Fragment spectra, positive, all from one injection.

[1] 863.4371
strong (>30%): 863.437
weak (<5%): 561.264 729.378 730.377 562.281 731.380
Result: Ion formula probably C43H68NaO16+. A better scan would help confirm this. Retention 9.4 min.
Assigned peaks: 863.437: C43H68NaO16+ precursor | 729.378: C38H58NaO12+ loss of C5H10O4 | 561.264: C28H42NaO10+

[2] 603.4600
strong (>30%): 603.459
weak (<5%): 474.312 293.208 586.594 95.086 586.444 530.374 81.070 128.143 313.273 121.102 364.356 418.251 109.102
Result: Ion formula probably C35H64NaO6+. Retention 9.5 min.

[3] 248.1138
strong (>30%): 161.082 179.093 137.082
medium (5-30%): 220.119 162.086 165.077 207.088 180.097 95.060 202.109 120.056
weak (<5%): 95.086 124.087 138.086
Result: Ion formula probably C11H14N5O2+. Retention 9.5 min.
Assigned peaks: 220.119: C10H14N5O+ loss of CO | 207.088: C9H11N4O2+ loss of C2H3N | 202.109: C10H12N5+ loss of CH2O2 | 179.093: C8H11N4O+ loss of C3H3NO | 165.077: C7H9N4O+ loss of C4H5NO | 161.082: C8H9N4+ loss of C3H5NO2 | 137.082: C6H9N4+ loss of C5H5NO2 | 120.056: C6H6N3+ loss of C5H8N2O2 | 95.086: C7H11+ loss of C4H3N5O2 | 95.060: C5H7N2+ loss of C6H7N3O2

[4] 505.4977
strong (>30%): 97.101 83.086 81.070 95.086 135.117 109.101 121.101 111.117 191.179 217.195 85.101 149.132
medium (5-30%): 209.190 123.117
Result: Likely formula C34H64O2 ([M+H]+, ion C34H65O2+). Retention 9.5 min.
Structure candidates for C34H64O2 [M+H]+, most likely first: [(Z)-icos-8-enyl] (Z)-tetradec-6-enoate, CCCCCCCC=CCCCCC(=O)OCCCCCCCC=CCCCCCCCCCCC, p=0.30 | something else, p=0.70
Assigned peaks: 217.195: C16H25+ | 209.190: C14H25O+ | 191.179: C14H23+ | 149.132: C11H17+ | 111.117: C8H15+ | 109.101: C8H13+ | 97.101: C7H13+ | 95.086: C7H11+ | 85.101: C6H13+ | 83.086: C6H11+ | 81.070: C6H9+

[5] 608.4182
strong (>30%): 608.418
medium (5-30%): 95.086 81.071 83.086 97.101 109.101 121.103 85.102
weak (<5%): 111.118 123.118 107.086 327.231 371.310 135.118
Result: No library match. No confident formula. Low-mass fragments fit 111.118 C8H15+, 109.101 C8H13+, 107.086 C8H11+, 97.101 C7H13+, 95.086 C7H11+, 85.102 C6H13+, 83.086 C6H11+, 81.071 C6H9+. Retention 9.5 min.

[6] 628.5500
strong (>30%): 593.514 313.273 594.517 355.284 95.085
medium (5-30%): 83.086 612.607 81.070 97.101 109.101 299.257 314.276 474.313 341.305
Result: Ion formula probably C37H74NO6+. Retention 9.5 min.
Assigned peaks: 593.514: C37H69O5+ loss of H2O + NH3 | 355.284: C21H39O4+ | 341.305: C21H41O3+ | 313.273: C19H37O3+ | 299.257: C18H35O3+ | 109.101: C8H13+ | 97.101: C7H13+ | 95.085: C7H11+ | 83.086: C6H11+ | 81.070: C6H9+

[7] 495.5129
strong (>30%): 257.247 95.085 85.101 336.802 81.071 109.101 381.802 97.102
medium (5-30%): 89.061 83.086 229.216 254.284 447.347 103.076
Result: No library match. Ranked ion formulas (unconfirmed): C33H67O2+, score 0.60. If right, neutral C33H66O2, [M+H]+. Assuming C33H67O2+: assigned ions: 257.247 C16H33O2+, 229.216 C14H29O2+, 109.101 C8H13+, 103.076 C5H11O2+, 97.102 C7H13+, 95.085 C7H11+, 85.101 C6H13+, 83.086 C6H11+, 81.071 C6H9+. Retention 9.6 min.

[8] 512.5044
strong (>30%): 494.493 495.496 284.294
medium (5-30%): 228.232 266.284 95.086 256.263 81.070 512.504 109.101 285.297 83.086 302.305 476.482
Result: Tentatively the lipid Cer 32:0;O2 (C32H65NO3, [M+H]+). Retention 9.7 min.
Assigned peaks: 512.504: C32H66NO3+ precursor | 494.493: C32H64NO2+ loss of H2O | 476.482: C32H62NO+ loss of 2 H2O | 302.305: C18H40NO2+ | 284.294: C18H38NO+ | 266.284: C18H36N+ | 256.263: C16H34NO+ | 228.232: C14H30NO+ | 109.101: C8H13+ | 95.086: C7H11+ | 83.086: C6H11+ | 81.070: C6H9+

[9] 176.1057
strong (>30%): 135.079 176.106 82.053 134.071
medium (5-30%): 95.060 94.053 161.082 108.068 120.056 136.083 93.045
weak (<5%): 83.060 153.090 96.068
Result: Ion formula probably C11H14NO+. The call may need more than this one scan. Retention 9.8 min.

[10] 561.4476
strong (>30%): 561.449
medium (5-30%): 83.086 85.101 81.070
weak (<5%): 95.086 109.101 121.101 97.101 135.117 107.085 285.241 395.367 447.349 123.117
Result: Ion formula probably C33H62NaO5+. Retention 9.9 min.
Assigned peaks: 561.449: C33H62NaO5+ precursor | 285.241: C17H33O3+ | 109.101: C8H13+ | 107.085: C8H11+ | 97.101: C7H13+ | 95.086: C7H11+ | 85.101: C6H13+ | 83.086: C6H11+ | 81.070: C6H9+

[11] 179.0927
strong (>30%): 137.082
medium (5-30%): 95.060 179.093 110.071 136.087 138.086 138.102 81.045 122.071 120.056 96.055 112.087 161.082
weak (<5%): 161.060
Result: Likely formula C8H10N4O ([M+H]+, ion C8H11N4O+). Retention 10.0 min.
Assigned peaks: 179.093: C8H11N4O+ precursor | 161.082: C8H9N4+ loss of H2O | 137.082: C6H9N4+ loss of C2H2O | 136.087: C7H10N3+ loss of HNCO | 122.071: C6H8N3+ loss of C2H3NO | 120.056: C6H6N3+ loss of C2H5NO | 112.087: C5H10N3+ loss of C3HNO | 110.071: C5H8N3+ loss of C3H3NO | 96.055: C4H6N3+ loss of C4H5NO | 95.060: C5H7N2+ loss of C3H4N2O | 81.045: C4H5N2+ loss of C4H6N2O

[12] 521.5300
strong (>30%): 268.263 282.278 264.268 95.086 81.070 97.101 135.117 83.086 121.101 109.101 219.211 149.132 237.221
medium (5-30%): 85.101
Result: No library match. No confident formula. Low-mass fragments fit 149.132 C11H17+, 109.101 C8H13+, 97.101 C7H13+, 95.086 C7H11+, 85.101 C6H13+, 83.086 C6H11+, 81.070 C6H9+. Retention 10.0 min.

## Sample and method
Listed for the study as a whole: Homo sapiens, Propionibacterium acnes
MS platform: Q Exactive
Preparation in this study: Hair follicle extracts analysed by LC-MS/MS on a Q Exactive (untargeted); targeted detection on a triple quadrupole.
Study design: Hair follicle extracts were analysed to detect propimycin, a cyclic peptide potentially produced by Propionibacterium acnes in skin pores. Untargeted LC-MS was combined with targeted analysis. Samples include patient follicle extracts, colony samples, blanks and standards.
Data set: hair follicles propimycin detection
